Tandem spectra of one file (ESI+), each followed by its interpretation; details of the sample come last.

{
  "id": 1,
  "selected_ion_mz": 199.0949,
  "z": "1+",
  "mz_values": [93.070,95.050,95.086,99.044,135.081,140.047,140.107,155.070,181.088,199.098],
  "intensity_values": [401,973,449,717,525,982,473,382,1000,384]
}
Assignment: C10H15O4+; most likely C10H14O4 as [M+H]+. No structure assigned. (p = 0.93). Retention 1.4 min.
Peak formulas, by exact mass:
  93.070 C7H9+ (C3H6O4 lost)
  95.050 C6H7O+ (C4H8O3 lost)
  95.086 C7H11+ (C3H4O4 lost)
  99.044 C5H7O2+ (C5H8O2 lost)
  135.081 C9H11O+ (CH2O2 + H2O lost)
  140.047 C7H8O3+•
  155.070 C8H11O3+ (C2H4O lost)
  199.098 precursor

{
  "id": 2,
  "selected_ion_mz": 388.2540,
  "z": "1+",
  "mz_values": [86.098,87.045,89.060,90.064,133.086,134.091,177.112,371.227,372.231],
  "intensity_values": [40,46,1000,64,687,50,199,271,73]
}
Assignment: Likely Octaethylene glycol, OCCOCCOCCOCCOCCOCCOCCOCCO (C16H34O9, [M+NH4]+). Class: Organooxygen compounds. (p = 0.90). Retention 1.4 min.
Peak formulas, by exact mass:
  89.060 C4H9O2+ (*CCOCCO)
  133.086 C6H13O3+ (*CCOCCOCCO)
  177.112 C8H17O4+ (*CCOCCOCCOCCO)
  371.227 C16H35O9+ (NH3 lost)
Ranked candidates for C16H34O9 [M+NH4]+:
  Octaethylene glycol, OCCOCCOCCOCCOCCOCCOCCOCCO, p=0.90
  other, p=0.10

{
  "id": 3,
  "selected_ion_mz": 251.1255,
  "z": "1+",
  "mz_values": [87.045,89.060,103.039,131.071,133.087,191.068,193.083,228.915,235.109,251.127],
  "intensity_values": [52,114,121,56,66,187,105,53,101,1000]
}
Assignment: C12H20NaO4+; most likely C12H20O4 as [M+Na]+. No structure assigned. (p = 0.84). Retention 1.3 min.
Peak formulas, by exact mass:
  87.045 C4H7O2+ (C8H13NaO2 lost)
  89.060 C4H9O2+ (C8H11NaO2 lost)
  103.039 C4H7O3+ (C8H13NaO lost)
  131.071 C6H11O3+ (C6H9NaO lost)
  133.087 C6H13O3+ (C6H7NaO lost)
  191.068 C9H12NaO3+ (C3H8O lost)
  193.083 C9H14NaO3+ (C3H6O lost)
  251.127 precursor

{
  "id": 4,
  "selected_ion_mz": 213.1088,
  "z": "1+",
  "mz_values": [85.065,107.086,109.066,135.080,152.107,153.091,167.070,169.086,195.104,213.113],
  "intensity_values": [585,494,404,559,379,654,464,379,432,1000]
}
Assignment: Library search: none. No confident formula. Fragments with one fitting formula: 85.065 C5H9O+. Retention 1.4 min.

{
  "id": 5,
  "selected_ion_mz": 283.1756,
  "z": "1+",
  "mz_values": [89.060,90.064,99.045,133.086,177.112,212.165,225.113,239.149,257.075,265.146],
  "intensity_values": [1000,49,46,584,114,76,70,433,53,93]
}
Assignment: Likely Hexaethylene glycol, OCCOCCOCCOCCOCCOCCO (C12H26O7, [M+H]+). Class: Organooxygen compounds. (p = 0.88). Retention 1.4 min.
Peak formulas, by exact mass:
  89.060 C4H9O2+ (*CCOCCO)
  133.086 C6H13O3+ (*CCOCCOCCO)
  177.112 C8H17O4+ (*CCOCCOCCOCCO)
  239.149 C10H23O6+ (C2H4O lost)
Ranked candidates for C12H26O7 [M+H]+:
  Hexaethylene glycol, OCCOCCOCCOCCOCCOCCO, p=0.88
  other, p=0.12

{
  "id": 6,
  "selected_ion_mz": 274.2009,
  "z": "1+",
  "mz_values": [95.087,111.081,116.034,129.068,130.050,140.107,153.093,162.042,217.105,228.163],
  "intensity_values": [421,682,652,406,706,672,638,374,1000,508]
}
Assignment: Tentative composition C14H28NO4+. A better scan would help confirm this. Some main peaks are unassigned, so the spectrum may be mixed. Retention 1.4 min.

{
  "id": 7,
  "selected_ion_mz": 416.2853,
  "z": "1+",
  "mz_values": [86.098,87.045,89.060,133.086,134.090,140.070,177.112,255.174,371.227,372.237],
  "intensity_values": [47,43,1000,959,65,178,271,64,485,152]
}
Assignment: C18H42NO9+; most likely C18H38O9 as [M+NH4]+. No structure assigned. Class: Organooxygen compounds. (p = 0.83). Retention 1.4 min.
Peak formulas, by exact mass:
  87.045 C4H7O2+
  89.060 C4H9O2+
  133.086 C6H13O3+
  177.112 C8H17O4+
  371.227 C16H35O9+ (C2H7N lost)
Ranked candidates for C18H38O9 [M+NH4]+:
  3,6,9,12,15,18,21,24-octaoxahexacosan-1-ol, CCOCCOCCOCCOCCOCCOCCOCCOCCO, p=0.41
  other, p=0.59

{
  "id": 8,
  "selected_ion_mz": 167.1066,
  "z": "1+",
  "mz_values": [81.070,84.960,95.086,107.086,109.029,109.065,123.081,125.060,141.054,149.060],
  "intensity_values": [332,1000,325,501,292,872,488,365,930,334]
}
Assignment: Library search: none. No confident formula. Precursor loses C3H6 to 125.060, C2H4O2 to 107.086. Fragments with one fitting formula: 109.065 C7H9O+, 109.029 C6H5O2+, 107.086 C8H11+, 95.086 C7H11+, 81.070 C6H9+. Retention 1.3 min.

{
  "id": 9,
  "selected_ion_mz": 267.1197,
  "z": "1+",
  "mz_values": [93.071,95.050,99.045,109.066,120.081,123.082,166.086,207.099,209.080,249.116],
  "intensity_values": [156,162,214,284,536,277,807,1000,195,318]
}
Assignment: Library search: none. No confident formula. Precursor loses C2H4O2 to 207.099. Fragments with one fitting formula: 99.045 C5H7O2+, 95.050 C6H7O+. Retention 1.3 min.

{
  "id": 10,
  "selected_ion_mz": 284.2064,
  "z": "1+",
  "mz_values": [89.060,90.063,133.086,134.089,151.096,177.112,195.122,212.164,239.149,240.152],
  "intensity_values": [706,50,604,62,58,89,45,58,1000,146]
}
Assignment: [M+NH4]+ of C12H26O6; best candidate, uncertain: 3,6,9,12,15-Pentaoxaheptadecan-1-ol, CCOCCOCCOCCOCCOCCO. Class: Organooxygen compounds. (p = 0.55). Retention 1.3 min.
Peak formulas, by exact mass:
  89.060 C4H9O2+ (C8H21NO4 lost)
  133.086 C6H13O3+ (C6H17NO3 lost)
  151.096 C6H15O4+ (C6H15NO2 lost)
  195.122 C8H19O5+ (C4H11NO lost)
  212.164 C12H22NO2+ (H8O4 lost)
  239.149 C10H23O6+ (C2H7N lost)
Ranked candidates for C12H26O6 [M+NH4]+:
  3,6,9,12,15-Pentaoxaheptadecan-1-ol, CCOCCOCCOCCOCCOCCO, p=0.55
  other, p=0.45

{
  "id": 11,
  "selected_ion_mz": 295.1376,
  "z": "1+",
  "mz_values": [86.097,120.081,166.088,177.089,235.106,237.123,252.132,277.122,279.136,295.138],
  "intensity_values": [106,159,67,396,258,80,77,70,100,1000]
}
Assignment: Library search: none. No confident formula. Precursor loses HNCO to 252.132. Fragments with one fitting formula: 86.097 C5H12N+. Often a marker: 86.097 (leucine or isoleucine immonium); isomers are possible. Retention 1.3 min.

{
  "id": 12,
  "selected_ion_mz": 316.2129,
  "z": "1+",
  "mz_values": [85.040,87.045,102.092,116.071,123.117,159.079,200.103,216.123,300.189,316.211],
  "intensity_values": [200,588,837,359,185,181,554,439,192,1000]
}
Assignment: C16H30NO5+; most likely C16H29NO5 as [M+H]+. No structure assigned. A better scan would help confirm this. (p = 0.91). Retention 1.4 min.
Peak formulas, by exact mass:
  87.045 C4H7O2+
  102.092 C5H12NO+
  116.071 C5H10NO2+
  123.117 C9H15+ (C7H15NO5 lost)
  216.123 C10H18NO4+ (C6H12O lost)
  316.211 precursor
Ranked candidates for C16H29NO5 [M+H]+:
  COC(=O)CCC(=O)OCCN1C(C)(C)CC(O)CC1(C)C, p=0.40
  C=C(CC(=O)OC)OOCCN1C(C)(C)CC(O)CC1(C)C, p=0.04
  other, p=0.56

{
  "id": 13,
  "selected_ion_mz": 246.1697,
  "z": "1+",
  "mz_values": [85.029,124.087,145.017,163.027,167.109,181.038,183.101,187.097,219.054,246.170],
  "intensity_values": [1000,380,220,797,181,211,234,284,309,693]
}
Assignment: Ion formula C12H24NO4+; adduct and structure open. Retention 1.4 min.

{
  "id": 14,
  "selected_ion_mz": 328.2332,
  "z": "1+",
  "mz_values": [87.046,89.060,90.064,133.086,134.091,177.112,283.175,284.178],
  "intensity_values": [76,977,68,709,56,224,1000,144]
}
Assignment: [M+NH4]+ of C14H30O7; best candidate, uncertain: CCOCCOCCOCCOCCOCCOCCO. Class: Organooxygen compounds. (p = 0.62). Retention 1.3 min.
Peak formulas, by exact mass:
  89.060 C4H9O2+
  133.086 C6H13O3+ (C8H21NO4 lost)
  177.112 C8H17O4+ (C6H17NO3 lost)
  283.175 C12H27O7+ (C2H7N lost)
Ranked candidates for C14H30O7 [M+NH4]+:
  CCOCCOCCOCCOCCOCCOCCO, p=0.62
  other, p=0.38

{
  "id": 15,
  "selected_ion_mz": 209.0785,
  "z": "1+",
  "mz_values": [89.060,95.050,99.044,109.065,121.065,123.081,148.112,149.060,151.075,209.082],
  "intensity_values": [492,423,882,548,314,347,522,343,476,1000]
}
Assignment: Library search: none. No confident formula. Fragments with one fitting formula: 109.065 C7H9O+, 99.044 C5H7O2+, 89.060 C4H9O2+. Often a marker: 89.060 (polyethylene glycol unit); isomers are possible. Retention 1.4 min.

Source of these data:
Listed for the study as a whole: Homo sapiens, environmental samples
MS platform: Orbitrap (Q-Exactive)
Study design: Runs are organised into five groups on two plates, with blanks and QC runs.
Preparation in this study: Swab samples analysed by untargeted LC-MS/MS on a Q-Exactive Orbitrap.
Sample metadata: material: swab
